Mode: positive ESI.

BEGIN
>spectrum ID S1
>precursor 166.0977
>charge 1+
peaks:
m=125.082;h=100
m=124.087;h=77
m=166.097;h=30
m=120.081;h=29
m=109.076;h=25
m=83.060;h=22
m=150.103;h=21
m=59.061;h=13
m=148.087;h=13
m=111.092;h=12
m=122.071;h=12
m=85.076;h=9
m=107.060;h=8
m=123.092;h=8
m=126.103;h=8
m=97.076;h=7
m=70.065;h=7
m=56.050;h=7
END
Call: Ion C8H12N3O+, likely [M+H]+ of C8H11N3O; structure open. A better scan would help confirm this. Estimated probability 0.80. Retention 5.6 min.
Peak assignments: 166.097 = precursor | 148.087 = C8H10N3+ (H2O lost) | 124.087 = C6H10N3+ (C2H2O lost) | 123.092 = C7H11N2+ (HNCO lost) | 122.071 = C6H8N3+ (C2H4O lost) | 111.092 = C6H11N2+ (C2HNO lost) | 109.076 = C6H9N2+ (C2H3NO lost) | 107.060 = C6H7N2+ (C2H5NO lost) | 97.076 = C5H9N2+ (C3H3NO lost) | 85.076 = C4H9N2+ (C4H3NO lost) | 83.060 = C4H7N2+ (C4H5NO lost) | 70.065 = C4H8N+ (C4H4N2O lost) | 59.061 = C2H7N2+ | 56.050 = C3H6N+
Structure candidates for C8H11N3O [M+H]+, most likely first: N-(2,5-dimethylpyrimidin-4-yl)acetamide, CC(=O)Nc1nc(C)ncc1C (in silico): 7% | CC(=O)Nc1cnc(C)nc1C (in silico): 3% | CC(=O)Nc1nc(C)cnc1C (in silico): 3% | other: 87%

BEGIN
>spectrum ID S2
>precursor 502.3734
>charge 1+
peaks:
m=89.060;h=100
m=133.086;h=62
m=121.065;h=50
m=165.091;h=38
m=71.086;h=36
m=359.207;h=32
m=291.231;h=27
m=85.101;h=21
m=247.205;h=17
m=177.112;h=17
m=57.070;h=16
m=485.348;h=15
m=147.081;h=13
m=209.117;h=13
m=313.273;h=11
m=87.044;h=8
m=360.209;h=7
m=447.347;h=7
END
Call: Tentatively CCCCCCCCCc1ccc(OCCOCCOCCOCCOCCOCCO)cc1 or a related isomer (C27H48O7, [M+NH4]+). Likely class: Benzene and substituted derivatives. Estimated probability 0.51. Retention 5.5 min.
Peak assignments: 485.348 = C27H49O7+ (NH3 lost) | 359.207 = C18H31O7+ | 313.273 = C19H37O3+ | 247.205 = C17H27O+ | 209.117 = C12H17O3+ | 165.091 = C10H13O2+ | 147.081 = C10H11O+ | 121.065 = C8H9O+ | 87.044 = C4H7O2+ | 85.101 = C6H13+ | 71.086 = C5H11+ | 57.070 = C4H9+
Structure candidates for C27H48O7 [M+NH4]+, most likely first: CCCCCCC(C)(C)c1ccc(OCCOCCOCCOCCOCCOCCO)cc1: 21% | CCCCCCCCCc1ccc(OCCOCCOCCOCCOCCOCCO)cc1: 14% | other: 65%

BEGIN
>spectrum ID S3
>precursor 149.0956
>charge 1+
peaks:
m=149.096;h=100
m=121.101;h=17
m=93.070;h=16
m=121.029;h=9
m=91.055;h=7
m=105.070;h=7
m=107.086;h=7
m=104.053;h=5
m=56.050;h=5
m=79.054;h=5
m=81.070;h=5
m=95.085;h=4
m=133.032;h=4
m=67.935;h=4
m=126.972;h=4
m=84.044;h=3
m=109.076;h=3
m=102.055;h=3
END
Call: Ion formula C10H13O+; adduct and structure open. A better scan would help confirm this. Estimated probability 0.92. Retention 5.4 min.
Peak assignments: 149.096 = precursor | 121.101 = C9H13+ (CO lost) | 107.086 = C8H11+ (C2H2O lost) | 105.070 = C8H9+ (C2H4O lost) | 95.085 = C7H11+ (C3H2O lost) | 93.070 = C7H9+ (C3H4O lost) | 91.055 = C7H7+ (C3H6O lost) | 81.070 = C6H9+ (C4H4O lost) | 79.054 = C6H7+ (C4H6O lost)

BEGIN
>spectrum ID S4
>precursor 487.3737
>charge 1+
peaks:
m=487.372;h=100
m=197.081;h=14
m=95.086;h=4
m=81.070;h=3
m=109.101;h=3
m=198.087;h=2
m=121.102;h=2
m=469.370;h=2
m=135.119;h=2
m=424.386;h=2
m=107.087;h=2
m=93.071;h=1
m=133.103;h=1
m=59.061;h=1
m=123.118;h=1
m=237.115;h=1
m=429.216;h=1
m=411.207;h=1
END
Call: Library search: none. No confident formula. Small ions: 121.102 C9H13+, 109.101 C8H13+, 95.086 C7H11+, 93.071 C7H9+, 81.070 C6H9+, 59.061 C2H7N2+. Retention 5.6 min.

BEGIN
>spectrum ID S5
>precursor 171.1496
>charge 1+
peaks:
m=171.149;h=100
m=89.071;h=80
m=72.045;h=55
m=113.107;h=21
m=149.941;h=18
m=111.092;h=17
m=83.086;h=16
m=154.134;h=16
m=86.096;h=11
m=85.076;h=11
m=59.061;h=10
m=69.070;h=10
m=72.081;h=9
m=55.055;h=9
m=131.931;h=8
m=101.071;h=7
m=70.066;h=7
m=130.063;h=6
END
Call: Tentatively 3-Cyclohexyl-1,1-dimethylurea, CN(C)C(=O)NC1CCCCC1 (C9H18N2O, [M+H]+). Estimated probability 0.64. Retention 5.6 min.
Peak assignments: 171.149 = precursor | 113.107 = C6H13N2+ (C3H6O lost) | 111.092 = C6H11N2+ (C3H8O lost) | 101.071 = C4H9N2O+ (C5H10 lost) | 89.071 = C3H9N2O+ (C6H10 lost) | 86.096 = C5H12N+ (C4H7NO lost) | 85.076 = C4H9N2+ (C5H10O lost) | 83.086 = C6H11+ (C3H8N2O lost) | 72.081 = C4H10N+ (C5H9NO lost) | 72.045 = C3H6NO+ (C6H13N lost) | 70.066 = C4H8N+ | 69.070 = C5H9+ | 59.061 = C2H7N2+ | 55.055 = C4H7+
Structure candidates for C9H18N2O [M+H]+, most likely first: 3-Cyclohexyl-1,1-dimethylurea, CN(C)C(=O)NC1CCCCC1: 64% | other: 36%

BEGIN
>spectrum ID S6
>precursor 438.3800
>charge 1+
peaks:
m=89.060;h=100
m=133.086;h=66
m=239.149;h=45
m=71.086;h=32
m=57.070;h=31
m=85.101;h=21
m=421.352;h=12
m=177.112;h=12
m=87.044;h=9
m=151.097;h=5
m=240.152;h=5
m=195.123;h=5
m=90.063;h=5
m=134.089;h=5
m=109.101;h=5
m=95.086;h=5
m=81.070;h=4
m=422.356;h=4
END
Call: Ion C23H52NO6+, likely [M+NH4]+ of C23H48O6; structure open. Likely class: Organooxygen compounds. Estimated probability 0.88. Retention 5.6 min.
Peak assignments: 421.352 = C23H49O6+ (NH3 lost) | 239.149 = C10H23O6+ | 195.123 = C8H19O5+ | 151.097 = C6H15O4+ | 109.101 = C8H13+ | 95.086 = C7H11+ | 87.044 = C4H7O2+ | 85.101 = C6H13+ | 81.070 = C6H9+ | 71.086 = C5H11+ | 57.070 = C4H9+
Structure candidates for C23H48O6 [M+NH4]+, most likely first: 2-[2-[2-[2-(2-tridecoxyethoxy)ethoxy]ethoxy]ethoxy]ethanol, CCCCCCCCCCCCCOCCOCCOCCOCCOCCO: 30% | CCCCCCCCCCCC(C)OCCOCCOCCOCCOCCO (in silico): 7% | other: 63%

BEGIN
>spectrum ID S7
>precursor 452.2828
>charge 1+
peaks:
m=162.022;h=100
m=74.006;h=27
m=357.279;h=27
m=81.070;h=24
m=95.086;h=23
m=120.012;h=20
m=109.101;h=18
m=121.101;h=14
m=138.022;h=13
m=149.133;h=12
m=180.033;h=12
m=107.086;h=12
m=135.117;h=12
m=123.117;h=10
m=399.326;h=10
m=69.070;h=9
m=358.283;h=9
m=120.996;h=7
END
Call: Tentatively CC(=O)NC(CS(=O)CC=C(C)CCC=C(C)CCC=C(C)CCC=C(C)C)C(=O)O (C25H41NO4S, [M+H]+). Estimated probability 0.51. Retention 5.4 min.
Peak assignments: 357.279 = C24H37O2+ (CH5NO2S lost) | 180.033 = C5H10NO4S+ | 162.022 = C5H8NO3S+ | 149.133 = C11H17+ | 138.022 = C3H8NO3S+ | 135.117 = C10H15+ | 123.117 = C9H15+ | 121.101 = C9H13+ | 120.996 = C3H5O3S+ | 120.012 = C3H6NO2S+ | 109.101 = C8H13+ | 107.086 = C8H11+ | 95.086 = C7H11+ | 81.070 = C6H9+ | 74.006 = C2H4NS+ | 69.070 = C5H9+
Structure candidates for C25H41NO4S [M+H]+, most likely first: CC(=O)NC(CS(=O)CC=C(C)CCC=C(C)CCC=C(C)CCC=C(C)C)C(=O)O: 51% | other: 49%

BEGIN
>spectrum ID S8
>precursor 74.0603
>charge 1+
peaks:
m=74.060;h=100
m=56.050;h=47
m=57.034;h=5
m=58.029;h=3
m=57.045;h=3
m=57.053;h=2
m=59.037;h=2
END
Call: Ion C3H8NO+, likely [M+H]+ of C3H7NO; structure open. Estimated probability 0.96. Retention 5.6 min.
Peak assignments: 74.060 = precursor | 58.029 = C2H4NO+ (CH4 lost) | 57.034 = C3H5O+ (NH3 lost) | 56.050 = C3H6N+ (H2O lost)
Structure candidates for C3H7NO [M+H]+, most likely first: Aminoacetone, CC(=O)CN: 42% | Acetone oxime, CC(C)=NO: 6% | N-Methylacetamide, CNC(C)=O: 3% | 3-Aminopropanal, NCCC=O: 3% | other: 46%

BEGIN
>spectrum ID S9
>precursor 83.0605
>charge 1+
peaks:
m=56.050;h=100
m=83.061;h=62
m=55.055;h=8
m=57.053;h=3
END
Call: Ion C4H7N2+, likely [M+H]+ of C4H6N2; structure open. Estimated probability 0.83. Retention 5.4 min.
Peak assignments: 83.061 = precursor | 56.050 = C3H6N+ (HCN lost)
Structure candidates for C4H6N2 [M+H]+, most likely first: Fomepizole, Cc1cn[nH]c1: 29% | 4-methylimidazole, Cc1cnc[nH]1: 8% | 1-Methylimidazole, Cn1ccnc1: 8% | 2-Methylimidazole, Cc1ncc[nH]1: 4% | other: 51%

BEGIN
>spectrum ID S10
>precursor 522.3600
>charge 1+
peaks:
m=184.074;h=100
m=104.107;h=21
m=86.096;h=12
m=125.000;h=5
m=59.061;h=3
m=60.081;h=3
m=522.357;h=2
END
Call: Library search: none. No confident formula. Small ions: 104.107 C5H14NO+, 86.096 C5H12N+. Often a marker: 104.107 (choline); isomers are possible. Retention 5.4 min.

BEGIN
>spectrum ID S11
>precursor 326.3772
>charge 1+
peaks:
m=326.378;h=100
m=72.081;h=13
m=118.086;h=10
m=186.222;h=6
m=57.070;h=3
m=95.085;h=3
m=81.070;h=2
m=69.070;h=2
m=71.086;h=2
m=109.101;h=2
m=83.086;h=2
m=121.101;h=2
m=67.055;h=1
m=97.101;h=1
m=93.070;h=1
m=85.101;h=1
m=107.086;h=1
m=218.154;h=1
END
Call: Ion formula probably C22H48N+. A better scan would help confirm this. Estimated probability 0.80. Retention 5.5 min.
Peak assignments: 326.378 = precursor | 186.222 = C12H28N+ | 97.101 = C7H13+ | 85.101 = C6H13+ | 83.086 = C6H11+ | 72.081 = C4H10N+ | 71.086 = C5H11+ | 69.070 = C5H9+ | 57.070 = C4H9+

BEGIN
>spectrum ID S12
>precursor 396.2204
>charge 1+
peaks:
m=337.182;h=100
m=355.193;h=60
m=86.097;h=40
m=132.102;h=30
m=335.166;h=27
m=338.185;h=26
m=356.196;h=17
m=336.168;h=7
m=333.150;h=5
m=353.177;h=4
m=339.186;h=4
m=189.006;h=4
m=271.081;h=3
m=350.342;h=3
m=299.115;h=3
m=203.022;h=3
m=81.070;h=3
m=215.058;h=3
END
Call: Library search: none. Ranked ion formulas (unconfirmed): C21H34NO4S+ (75% of fragment height). The first would be C21H33NO4S as [M+H]+. Under C21H34NO4S+: peaks explained: 355.193 C19H31O4S+, 353.177 C19H29O4S+, 337.182 C19H29O3S+, 335.166 C19H27O3S+, 333.150 C19H25O3S+, 132.102 C6H14NO2+, 86.097 C5H12N+. Retention 5.5 min.

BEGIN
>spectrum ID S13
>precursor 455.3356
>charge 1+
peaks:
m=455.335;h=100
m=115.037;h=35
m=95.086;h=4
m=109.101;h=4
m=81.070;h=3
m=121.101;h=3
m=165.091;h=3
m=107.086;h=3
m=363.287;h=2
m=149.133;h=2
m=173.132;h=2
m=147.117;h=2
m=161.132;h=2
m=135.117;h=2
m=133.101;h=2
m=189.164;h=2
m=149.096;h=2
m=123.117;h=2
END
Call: Ion formula probably C24H48NaO6+. A better scan would help confirm this. Estimated probability 0.71. Retention 5.5 min.
Peak assignments: 455.335 = precursor | 189.164 = C14H21+ | 173.132 = C13H17+ | 165.091 = C10H13O2+ | 161.132 = C12H17+ | 149.133 = C11H17+ | 149.096 = C10H13O+ | 147.117 = C11H15+ | 135.117 = C10H15+ | 133.101 = C10H13+ | 123.117 = C9H15+ | 121.101 = C9H13+ | 115.037 = C3H8NaO3+ | 109.101 = C8H13+ | 107.086 = C8H11+ | 95.086 = C7H11+ | 81.070 = C6H9+

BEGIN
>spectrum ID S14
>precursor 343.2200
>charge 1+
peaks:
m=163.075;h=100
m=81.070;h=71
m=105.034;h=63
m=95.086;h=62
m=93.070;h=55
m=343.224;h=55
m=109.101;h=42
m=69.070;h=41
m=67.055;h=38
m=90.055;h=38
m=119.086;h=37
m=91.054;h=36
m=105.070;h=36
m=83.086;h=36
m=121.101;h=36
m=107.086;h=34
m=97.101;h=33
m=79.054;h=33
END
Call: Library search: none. No confident formula. Small ions: 121.101 C9H13+, 119.086 C9H11+, 109.101 C8H13+, 107.086 C8H11+, 105.070 C8H9+, 97.101 C7H13+, 95.086 C7H11+, 93.070 C7H9+, 91.054 C7H7+, 90.055 C3H8NO2+, 83.086 C6H11+, 81.070 C6H9+, 79.054 C6H7+, 69.070 C5H9+, 67.055 C5H7+. Often a marker: 91.054 (benzyl or tropylium); isomers are possible. Retention 5.3 min.

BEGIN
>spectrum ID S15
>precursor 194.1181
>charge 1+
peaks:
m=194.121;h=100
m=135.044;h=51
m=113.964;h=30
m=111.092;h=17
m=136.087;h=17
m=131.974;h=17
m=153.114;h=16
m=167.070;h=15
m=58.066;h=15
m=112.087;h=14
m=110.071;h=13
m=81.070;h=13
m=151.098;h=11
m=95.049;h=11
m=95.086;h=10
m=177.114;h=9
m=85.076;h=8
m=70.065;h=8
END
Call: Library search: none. No confident formula. Mass differences fit C3H9N to 135.044. Small ions: 95.086 C7H11+, 85.076 C4H9N2+, 81.070 C6H9+, 70.065 C4H8N+, 58.066 C3H8N+. Often a marker: 70.065 (proline immonium); isomers are possible. Retention 5.6 min.

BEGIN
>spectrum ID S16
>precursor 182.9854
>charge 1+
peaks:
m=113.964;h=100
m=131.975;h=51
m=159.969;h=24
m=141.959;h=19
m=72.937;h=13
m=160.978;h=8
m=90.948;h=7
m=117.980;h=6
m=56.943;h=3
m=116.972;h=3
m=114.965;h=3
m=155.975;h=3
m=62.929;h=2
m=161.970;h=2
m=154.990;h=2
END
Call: Likely inorganic or metal-containing ion. Estimated probability 0.80. Retention 5.6 min.

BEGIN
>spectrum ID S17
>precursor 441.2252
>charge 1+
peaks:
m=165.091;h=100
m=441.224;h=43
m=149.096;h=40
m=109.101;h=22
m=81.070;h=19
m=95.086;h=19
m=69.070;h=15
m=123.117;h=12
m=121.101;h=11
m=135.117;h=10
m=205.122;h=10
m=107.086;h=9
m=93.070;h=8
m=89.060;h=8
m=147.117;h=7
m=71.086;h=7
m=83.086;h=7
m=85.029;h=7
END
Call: Ion formula probably C24H34NaO6+. Another ion of the same compound would help confirm this. Estimated probability 0.81. Retention 5.4 min.
Peak assignments: 441.224 = precursor | 205.122 = C13H17O2+ | 165.091 = C10H13O2+ | 149.096 = C10H13O+ | 147.117 = C11H15+ | 135.117 = C10H15+ | 123.117 = C9H15+ | 121.101 = C9H13+ | 109.101 = C8H13+ | 107.086 = C8H11+ | 95.086 = C7H11+ | 93.070 = C7H9+ | 85.029 = C4H5O2+ | 83.086 = C6H11+ | 81.070 = C6H9+ | 71.086 = C5H11+ | 69.070 = C5H9+

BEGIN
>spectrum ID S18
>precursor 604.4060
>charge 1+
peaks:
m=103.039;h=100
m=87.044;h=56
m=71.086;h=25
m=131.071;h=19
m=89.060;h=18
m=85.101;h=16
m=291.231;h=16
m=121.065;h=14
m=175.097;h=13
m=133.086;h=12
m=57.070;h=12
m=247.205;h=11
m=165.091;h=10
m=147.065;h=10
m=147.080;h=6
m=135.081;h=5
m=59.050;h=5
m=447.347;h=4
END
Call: Tentatively CCCCCCCCCc1ccc(OCCOCCOCCOCCOCCOCCOCCOCC(=O)O)cc1 or a related isomer (C31H54O10, [M+NH4]+). Likely class: Phenol ethers. Estimated probability 0.52. Retention 5.4 min.
Peak assignments: 447.347 = C28H47O4+ | 291.231 = C19H31O2+ | 247.205 = C17H27O+ | 175.097 = C8H15O4+ | 165.091 = C10H13O2+ | 147.080 = C10H11O+ | 147.065 = C6H11O4+ | 135.081 = C9H11O+ | 133.086 = C6H13O3+ | 131.071 = C6H11O3+ | 121.065 = C8H9O+ | 103.039 = C4H7O3+ | 89.060 = C4H9O2+ | 87.044 = C4H7O2+ | 85.101 = C6H13+ | 71.086 = C5H11+ | 59.050 = C3H7O+ | 57.070 = C4H9+
Structure candidates for C31H54O10 [M+NH4]+, most likely first: CCCCCCCCCc1ccc(OCCOCCOCCOCCOCCOCCOCCOCC(=O)O)cc1: 39% | CCC(C)CCC(CC)c1ccc(OCCOCCOCCOCCOCCOCCOCCOCC(=O)O)cc1: 5% | CCCCCCC(C)(C)c1ccc(OCCOCCOCCOCCOCCOCCOCCOCC(=O)O)cc1 (in silico): 3% | other: 53%

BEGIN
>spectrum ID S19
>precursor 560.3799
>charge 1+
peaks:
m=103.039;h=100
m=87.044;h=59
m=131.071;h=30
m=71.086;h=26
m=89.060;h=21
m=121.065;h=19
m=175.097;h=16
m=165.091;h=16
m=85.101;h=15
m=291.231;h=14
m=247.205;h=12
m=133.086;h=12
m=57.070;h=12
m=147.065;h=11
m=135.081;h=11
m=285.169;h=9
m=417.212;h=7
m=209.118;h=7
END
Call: Tentatively CCCCCCCCCc1ccc(OCCOCCOCCOCCOCCOCCOCC(=O)O)cc1 or a related isomer (C29H50O9, [M+NH4]+). Estimated probability 0.52. Retention 5.4 min.
Peak assignments: 417.212 = C20H33O9+ | 291.231 = C19H31O2+ | 285.169 = C15H25O5+ | 247.205 = C17H27O+ | 209.118 = C12H17O3+ | 175.097 = C8H15O4+ | 165.091 = C10H13O2+ | 147.065 = C6H11O4+ | 135.081 = C9H11O+ | 133.086 = C6H13O3+ | 131.071 = C6H11O3+ | 121.065 = C8H9O+ | 103.039 = C4H7O3+ | 89.060 = C4H9O2+ | 87.044 = C4H7O2+ | 85.101 = C6H13+ | 71.086 = C5H11+ | 57.070 = C4H9+
Structure candidates for C29H50O9 [M+NH4]+, most likely first: CCCCCCCCCc1ccc(OCCOCCOCCOCCOCCOCCOCC(=O)O)cc1: 36% | CCC(C)CCC(CC)c1ccc(OCCOCCOCCOCCOCCOCCOCC(=O)O)cc1: 8% | other: 56%

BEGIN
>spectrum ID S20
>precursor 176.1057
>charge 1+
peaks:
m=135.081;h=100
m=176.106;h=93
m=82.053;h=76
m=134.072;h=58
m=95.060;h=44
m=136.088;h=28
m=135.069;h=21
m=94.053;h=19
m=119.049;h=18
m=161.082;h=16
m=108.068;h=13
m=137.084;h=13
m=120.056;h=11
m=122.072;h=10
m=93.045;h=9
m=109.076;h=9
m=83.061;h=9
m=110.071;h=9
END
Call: Ion formula probably C11H14NO+. This spectrum alone may not be enough to confirm it. Retention 5.6 min.

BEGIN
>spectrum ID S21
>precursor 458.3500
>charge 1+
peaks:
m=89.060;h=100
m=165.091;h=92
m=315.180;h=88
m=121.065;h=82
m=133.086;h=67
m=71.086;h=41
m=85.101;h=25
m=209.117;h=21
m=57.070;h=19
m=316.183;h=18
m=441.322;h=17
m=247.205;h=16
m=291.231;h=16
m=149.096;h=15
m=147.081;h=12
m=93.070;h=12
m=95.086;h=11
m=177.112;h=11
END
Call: Tentatively CCCCCCCCCc1ccc(OCCOCCOCCOCCOCCO)cc1 or a related isomer (C25H44O6, [M+NH4]+). Likely class: Benzene and substituted derivatives. Estimated probability 0.51. Retention 5.4 min.
Peak assignments: 441.322 = C25H45O6+ (NH3 lost) | 315.180 = C16H27O6+ | 247.205 = C17H27O+ | 209.117 = C12H17O3+ | 165.091 = C10H13O2+ | 149.096 = C10H13O+ | 147.081 = C10H11O+ | 121.065 = C8H9O+ | 95.086 = C7H11+ | 93.070 = C7H9+ | 85.101 = C6H13+ | 71.086 = C5H11+ | 57.070 = C4H9+
Structure candidates for C25H44O6 [M+NH4]+, most likely first: CCCCCCC(C)(C)c1ccc(OCCOCCOCCOCCOCCO)cc1: 28% | CCCCCCCCCc1ccc(OCCOCCOCCOCCOCCO)cc1: 14% | other: 58%

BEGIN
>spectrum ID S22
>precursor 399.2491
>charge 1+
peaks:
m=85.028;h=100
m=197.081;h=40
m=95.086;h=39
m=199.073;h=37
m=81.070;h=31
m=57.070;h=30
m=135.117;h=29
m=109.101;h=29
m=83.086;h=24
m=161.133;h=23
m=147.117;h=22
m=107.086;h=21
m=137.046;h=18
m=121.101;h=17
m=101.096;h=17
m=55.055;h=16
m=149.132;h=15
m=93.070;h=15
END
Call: Likely Tri(butoxyethyl)phosphate, CCCCOCCOP(=O)(OCCOCCCC)OCCOCCCC (C18H39O7P, [M+H]+). Estimated probability 0.84. Retention 5.3 min.
Peak assignments: 199.073 = C6H16O5P+ | 197.081 = C10H13O4+ | 161.133 = C12H17+ | 149.132 = C11H17+ | 147.117 = C11H15+ | 135.117 = C10H15+ | 121.101 = C9H13+ | 109.101 = C8H13+ | 107.086 = C8H11+ | 101.096 = C6H13O+ | 95.086 = C7H11+ | 93.070 = C7H9+ | 85.028 = C4H5O2+ | 83.086 = C6H11+ | 81.070 = C6H9+ | 57.070 = C4H9+ | 55.055 = C4H7+
Structure candidates for C18H39O7P [M+H]+, most likely first: Tri(butoxyethyl)phosphate, CCCCOCCOP(=O)(OCCOCCCC)OCCOCCCC: 84% | other: 16%

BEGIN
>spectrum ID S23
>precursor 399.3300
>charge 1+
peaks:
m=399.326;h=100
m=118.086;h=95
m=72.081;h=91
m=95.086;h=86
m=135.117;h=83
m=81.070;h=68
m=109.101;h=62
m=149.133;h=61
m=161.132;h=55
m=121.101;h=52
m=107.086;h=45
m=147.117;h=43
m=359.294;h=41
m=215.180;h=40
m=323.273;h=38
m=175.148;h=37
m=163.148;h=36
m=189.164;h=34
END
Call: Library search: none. No confident formula. Small ions: 163.148 C12H19+, 161.132 C12H17+, 149.133 C11H17+, 147.117 C11H15+, 135.117 C10H15+, 121.101 C9H13+, 118.086 C5H12NO2+, 109.101 C8H13+, 107.086 C8H11+, 95.086 C7H11+, 81.070 C6H9+, 72.081 C4H10N+. Retention 5.4 min.

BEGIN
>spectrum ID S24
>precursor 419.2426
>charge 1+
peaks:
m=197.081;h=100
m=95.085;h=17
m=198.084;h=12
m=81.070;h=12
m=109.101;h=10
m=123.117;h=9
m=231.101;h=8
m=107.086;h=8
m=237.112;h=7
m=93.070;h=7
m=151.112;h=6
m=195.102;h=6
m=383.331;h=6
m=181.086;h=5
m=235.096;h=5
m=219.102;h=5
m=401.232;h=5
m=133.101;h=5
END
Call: Ion C24H35O6+, likely [M+H]+ of C24H34O6; structure open. Likely class: Prenol lipids. Estimated probability 0.83. Retention 5.4 min.
Peak assignments: 401.232 = C24H33O5+ (H2O lost) | 237.112 = C13H17O4+ | 235.096 = C13H15O4+ | 231.101 = C14H15O3+ | 219.102 = C13H15O3+ | 197.081 = C10H13O4+ | 195.102 = C11H15O3+ | 181.086 = C10H13O3+ | 151.112 = C10H15O+ | 133.101 = C10H13+ | 123.117 = C9H15+ | 109.101 = C8H13+ | 107.086 = C8H11+ | 95.085 = C7H11+ | 93.070 = C7H9+ | 81.070 = C6H9+
Structure candidates for C24H34O6 [M+H]+, most likely first: COC1=C(OC)C(=O)C(CC=C(C)CCC=C(C)CCCC(C)C(=O)O)=C(C)C1=O (in silico): 11% | other: 89%

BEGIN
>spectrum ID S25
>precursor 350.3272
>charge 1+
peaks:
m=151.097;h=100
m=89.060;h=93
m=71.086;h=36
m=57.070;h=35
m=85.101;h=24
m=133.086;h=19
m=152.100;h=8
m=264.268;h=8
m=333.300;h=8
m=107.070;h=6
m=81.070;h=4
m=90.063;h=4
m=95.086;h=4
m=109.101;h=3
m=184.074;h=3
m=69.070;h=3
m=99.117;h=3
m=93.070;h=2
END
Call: Tentatively 2-[2-(2-tridecoxyethoxy)ethoxy]ethanol, CCCCCCCCCCCCCOCCOCCOCCO or a related isomer (C19H40O4, [M+NH4]+). Likely class: Organooxygen compounds. Estimated probability 0.58. Retention 5.6 min.
Peak assignments: 333.300 = C19H41O4+ (NH3 lost) | 264.268 = C18H34N+ (CH10O4 lost) | 151.097 = C6H15O4+ | 107.070 = C4H11O3+ | 85.101 = C6H13+ | 71.086 = C5H11+ | 57.070 = C4H9+
Structure candidates for C19H40O4 [M+NH4]+, most likely first: 2-[2-(2-tridecoxyethoxy)ethoxy]ethanol, CCCCCCCCCCCCCOCCOCCOCCO: 58% | 2-[2-[2-(11-methyldodecoxy)ethoxy]ethoxy]ethanol, CC(C)CCCCCCCCCCOCCOCCOCCO: 7% | other: 35%

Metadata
Source: Mus musculus
Mass spectrometer: Q Exactive
Study design: Atherosclerosis-prone Ldlr knockout mice on a high-fat diet were exposed to intermittent hypoxia and hypercapnia (modelling obstructive sleep apnea) or air. Feces were collected longitudinally over 6 weeks to compare gut metabolome changes between exposed and control mice.
Genotype: Ldlr knockout
Treatment: air (control)
Health: healthy
Time: age 14 weeks
Method: RPLC positive mode Q Exactive
Medium: high-fat diet
Material: feces
Dataset: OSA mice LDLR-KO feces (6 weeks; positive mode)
